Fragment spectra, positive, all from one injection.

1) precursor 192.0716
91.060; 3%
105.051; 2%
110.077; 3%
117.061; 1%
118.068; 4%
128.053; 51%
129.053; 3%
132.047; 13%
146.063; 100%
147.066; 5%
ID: Ranked ion formulas (unconfirmed): C7H14NO3S+, score 0.69. Top candidate: [M+H]+ of C7H13NO3S. If C7H14NO3S+: assigned ions: 146.063 C6H12NOS+, 132.047 C5H10NOS+, 128.053 C6H10NS+. Observed at 190 s.

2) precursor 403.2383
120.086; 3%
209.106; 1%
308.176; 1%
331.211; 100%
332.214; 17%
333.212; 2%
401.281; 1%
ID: Ranked ion formulas (unconfirmed): C26H31N2O2+, score 0.14. Observed at 269 s.

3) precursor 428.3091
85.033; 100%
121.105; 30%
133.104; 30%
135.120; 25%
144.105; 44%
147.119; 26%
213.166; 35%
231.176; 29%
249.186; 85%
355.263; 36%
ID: Unassigned. Observed at 314 s.

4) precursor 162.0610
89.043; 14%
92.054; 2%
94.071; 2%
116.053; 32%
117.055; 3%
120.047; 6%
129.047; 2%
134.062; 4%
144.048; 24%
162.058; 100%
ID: C6H12NO2S+; most likely C6H11NO2S as [M+H]+. No structure assigned. Estimated probability 0.85. Observed at 206 s.
Peaks:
m/z 89.043 C4H9S+ loss of C2H3NO2
m/z 92.054 C3H10NS+ loss of C3H2O2
m/z 116.053 C5H10NS+ loss of CH2O2
m/z 120.047 C4H10NOS+ loss of C2H2O
m/z 144.048 C6H10NOS+ loss of H2O
m/z 162.058 C6H12NO2S+ (precursor)

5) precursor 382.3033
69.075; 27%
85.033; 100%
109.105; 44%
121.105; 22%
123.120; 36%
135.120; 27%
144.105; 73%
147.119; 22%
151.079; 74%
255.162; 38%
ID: Unknown. Observed at 351 s.

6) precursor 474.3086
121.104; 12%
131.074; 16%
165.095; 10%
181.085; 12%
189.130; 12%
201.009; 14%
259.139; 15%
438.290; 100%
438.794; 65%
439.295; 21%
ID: Precursor loses 2 H2O to 438.290. Observed at 429 s.

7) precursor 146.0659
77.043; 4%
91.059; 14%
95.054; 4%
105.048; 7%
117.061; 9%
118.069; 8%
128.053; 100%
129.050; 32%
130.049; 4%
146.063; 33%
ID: C6H12NOS+; most likely C6H11NOS as [M+H]+. No structure assigned. Estimated probability 0.88. Observed at 191 s.
Peaks:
m/z 91.059 C4H11S+ loss of C2HNO
m/z 118.069 C5H12NS+ loss of CO
m/z 128.053 C6H10NS+ loss of H2O
m/z 146.063 C6H12NOS+ (precursor)

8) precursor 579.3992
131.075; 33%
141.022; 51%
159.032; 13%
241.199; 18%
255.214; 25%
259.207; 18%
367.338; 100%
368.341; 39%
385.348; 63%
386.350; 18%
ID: No confident match or formula. Observed at 424 s.

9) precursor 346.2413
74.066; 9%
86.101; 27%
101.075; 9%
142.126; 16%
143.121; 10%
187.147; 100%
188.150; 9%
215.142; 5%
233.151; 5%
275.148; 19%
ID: Ion formula probably C21H32NO3+. This scan alone may not settle the call. Observed at 208 s.

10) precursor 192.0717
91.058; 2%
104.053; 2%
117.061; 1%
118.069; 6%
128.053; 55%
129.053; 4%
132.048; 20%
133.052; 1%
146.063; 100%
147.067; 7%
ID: C7H14NO3S+; most likely C7H13NO3S as [M+H]+. No structure assigned. This scan alone may not settle the call. Estimated probability 0.74. Observed at 194 s.
Candidates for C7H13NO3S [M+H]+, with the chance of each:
N-acetyl-dl-methionine, CSCCC(NC(C)=O)C(=O)O: 0.37
CC(=O)CNC(CCS)C(=O)O: 0.03
something else: 0.60
Peaks:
m/z 118.069 C5H12NS+ loss of C2H2O3
m/z 128.053 C6H10NS+ loss of CH2O2 + H2O
m/z 132.048 C5H10NOS+ loss of C2H4O2
m/z 146.063 C6H12NOS+ loss of CH2O2

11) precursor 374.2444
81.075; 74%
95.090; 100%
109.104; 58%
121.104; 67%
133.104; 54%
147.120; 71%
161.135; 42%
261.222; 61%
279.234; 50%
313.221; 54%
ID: Unknown. Observed at 273 s.

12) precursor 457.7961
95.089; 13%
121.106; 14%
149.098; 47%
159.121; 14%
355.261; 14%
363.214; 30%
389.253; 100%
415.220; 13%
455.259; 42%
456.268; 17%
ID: Unknown. Observed at 307 s.

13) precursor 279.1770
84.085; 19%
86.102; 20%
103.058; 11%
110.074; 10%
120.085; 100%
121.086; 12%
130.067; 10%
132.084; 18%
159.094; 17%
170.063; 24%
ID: Ranked ion formulas (unconfirmed): C12H27N2O3S+, score 0.11. Observed at 198 s.

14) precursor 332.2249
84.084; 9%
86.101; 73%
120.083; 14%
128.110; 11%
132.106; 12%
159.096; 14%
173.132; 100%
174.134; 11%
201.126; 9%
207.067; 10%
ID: Ion formula probably C20H30NO3+. The call may need more than this one scan. Much of the strong signal is not assigned to this ion. Observed at 209 s.

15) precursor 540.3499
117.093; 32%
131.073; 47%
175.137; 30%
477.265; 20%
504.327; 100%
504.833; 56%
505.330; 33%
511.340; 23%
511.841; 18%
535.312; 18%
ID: Precursor loses 2 H2O to 504.327. Observed at 428 s.

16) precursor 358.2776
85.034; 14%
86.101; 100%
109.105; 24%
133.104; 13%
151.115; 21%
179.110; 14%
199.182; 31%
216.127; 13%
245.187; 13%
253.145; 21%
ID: Ion formula probably C20H40NO2S+. The call may need more than this one scan. Much of the strong signal is not assigned to this ion. Observed at 232 s.

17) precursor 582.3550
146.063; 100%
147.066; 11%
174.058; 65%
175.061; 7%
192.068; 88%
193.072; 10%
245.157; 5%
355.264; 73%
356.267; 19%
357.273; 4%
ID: Ion formula probably C30H50N3O6S+. The selected precursor is its M+2 isotope peak. Estimated probability 0.57. Observed at 379 s.

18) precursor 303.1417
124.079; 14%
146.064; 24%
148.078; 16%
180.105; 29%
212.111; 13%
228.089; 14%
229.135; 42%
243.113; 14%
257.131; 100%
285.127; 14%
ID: Ion formula probably C13H23N2O4S+. This scan alone may not settle the call. Estimated probability 0.66. Observed at 253 s.
Peaks:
m/z 146.064 C6H12NOS+ loss of C7H11NO3
m/z 180.105 C7H18NO2S+ loss of C6H5NO2
m/z 212.111 C11H18NOS+ loss of C2H5NO3
m/z 257.131 C12H21N2O2S+ loss of CH2O2
m/z 285.127 C13H21N2O3S+ loss of H2O

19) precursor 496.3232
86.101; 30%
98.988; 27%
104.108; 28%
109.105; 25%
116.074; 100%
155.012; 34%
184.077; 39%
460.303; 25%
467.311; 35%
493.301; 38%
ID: Precursor loses 2 H2O to 460.303. Observed at 433 s.

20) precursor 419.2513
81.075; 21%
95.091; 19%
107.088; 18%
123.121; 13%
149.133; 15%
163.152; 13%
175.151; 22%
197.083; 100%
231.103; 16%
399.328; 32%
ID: No annotation. Observed at 425 s.

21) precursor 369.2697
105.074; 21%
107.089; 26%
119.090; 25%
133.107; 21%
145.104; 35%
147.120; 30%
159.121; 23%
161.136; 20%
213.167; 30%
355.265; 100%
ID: Ranked ion formulas (unconfirmed): C19H37N4OS+, score 0.14. Observed at 335 s.

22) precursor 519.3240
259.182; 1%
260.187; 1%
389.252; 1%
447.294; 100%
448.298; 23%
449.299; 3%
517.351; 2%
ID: Ranked ion formulas (unconfirmed): C32H43N2O4+, score 0.16. Observed at 315 s.

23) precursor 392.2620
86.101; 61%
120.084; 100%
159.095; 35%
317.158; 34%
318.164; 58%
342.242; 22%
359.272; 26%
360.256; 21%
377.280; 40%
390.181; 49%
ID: Unassigned. Observed at 242 s.

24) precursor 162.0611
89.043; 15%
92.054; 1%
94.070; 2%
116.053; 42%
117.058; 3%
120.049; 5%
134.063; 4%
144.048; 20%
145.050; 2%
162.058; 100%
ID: C6H12NO2S+; most likely C6H11NO2S as [M+H]+. No structure assigned. Estimated probability 0.85. Observed at 208 s.
Peaks:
m/z 89.043 C4H9S+ loss of C2H3NO2
m/z 116.053 C5H10NS+ loss of CH2O2
m/z 120.049 C4H10NOS+ loss of C2H2O
m/z 134.063 C5H12NOS+ loss of CO
m/z 144.048 C6H10NOS+ loss of H2O
m/z 162.058 C6H12NO2S+ (precursor)

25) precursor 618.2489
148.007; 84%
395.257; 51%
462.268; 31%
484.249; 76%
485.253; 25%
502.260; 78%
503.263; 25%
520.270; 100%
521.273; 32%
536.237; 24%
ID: Ion formula probably C26H46NNaO10PS+. Estimated probability 0.58. Observed at 255 s.
Candidates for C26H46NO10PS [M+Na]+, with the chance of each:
CC(CCC(=O)NCCS(=O)(=O)O)C1CCC2C3C(O)CC4CC(OP(=O)(O)O)CCC4(C)C3CC(O)C12C: 0.15
something else: 0.85
Peaks:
m/z 148.007 C4H6NO3S+

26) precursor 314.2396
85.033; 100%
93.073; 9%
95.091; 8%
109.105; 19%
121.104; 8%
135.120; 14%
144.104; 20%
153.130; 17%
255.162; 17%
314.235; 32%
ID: No annotation. Observed at 281 s.

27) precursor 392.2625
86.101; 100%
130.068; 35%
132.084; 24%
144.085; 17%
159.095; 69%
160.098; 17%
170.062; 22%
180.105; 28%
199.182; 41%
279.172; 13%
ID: No confident match or formula. Observed at 235 s.

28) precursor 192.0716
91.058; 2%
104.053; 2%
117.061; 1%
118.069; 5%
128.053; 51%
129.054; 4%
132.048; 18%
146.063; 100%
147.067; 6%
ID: Ion formula probably C7H14NO3S+. This scan alone may not settle the call. Estimated probability 0.72. Observed at 191 s.
Candidates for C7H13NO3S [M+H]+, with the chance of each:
N-acetyl-dl-methionine, CSCCC(NC(C)=O)C(=O)O: 0.33
CC(=O)CNC(CCS)C(=O)O: 0.03
something else: 0.64
Peaks:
m/z 118.069 C5H12NS+ loss of C2H2O3
m/z 128.053 C6H10NS+ loss of CH2O2 + H2O
m/z 132.048 C5H10NOS+ loss of C2H4O2
m/z 146.063 C6H12NOS+ loss of CH2O2

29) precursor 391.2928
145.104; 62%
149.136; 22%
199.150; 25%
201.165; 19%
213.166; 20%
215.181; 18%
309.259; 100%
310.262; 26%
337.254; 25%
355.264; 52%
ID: Unassigned. Observed at 356 s.

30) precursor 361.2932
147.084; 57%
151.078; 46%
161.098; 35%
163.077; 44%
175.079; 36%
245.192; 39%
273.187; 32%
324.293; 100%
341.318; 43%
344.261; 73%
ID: Unknown. Observed at 310 s.

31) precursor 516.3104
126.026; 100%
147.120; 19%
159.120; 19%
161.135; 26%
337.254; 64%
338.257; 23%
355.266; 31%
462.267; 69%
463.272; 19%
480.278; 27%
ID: Not annotated. Observed at 258 s.

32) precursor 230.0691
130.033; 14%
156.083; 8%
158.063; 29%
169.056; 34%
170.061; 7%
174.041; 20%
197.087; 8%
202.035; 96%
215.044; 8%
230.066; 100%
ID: Ranked ion formulas (unconfirmed): C10H16NOS2+, score 0.54. Top candidate: [M+H]+ of C10H15NOS2. If C10H16NOS2+: assigned ions: 202.035 C8H12NOS2+, 174.041 C7H12NS2+, 158.063 C7H12NOS+, 130.033 C5H8NOS+. Observed at 342 s.

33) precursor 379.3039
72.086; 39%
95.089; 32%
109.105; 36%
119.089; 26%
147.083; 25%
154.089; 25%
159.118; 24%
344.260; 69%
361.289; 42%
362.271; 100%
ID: No annotation. Observed at 302 s.

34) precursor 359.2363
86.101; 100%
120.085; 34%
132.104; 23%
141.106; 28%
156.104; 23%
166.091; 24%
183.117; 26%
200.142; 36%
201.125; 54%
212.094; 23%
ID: No annotation. Observed at 206 s.

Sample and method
Source: Mus musculus
Instrument: impact
Material: feces
Extract: 50% methanol
Health: healthy
Treatment: uninfected control
Latitude and longitude as deposited: 32.84 N, 117.26 W
Infection phase: post
Time: day 7 post-infection
Method: LC-MS C18 positive ESI, maXis Impact
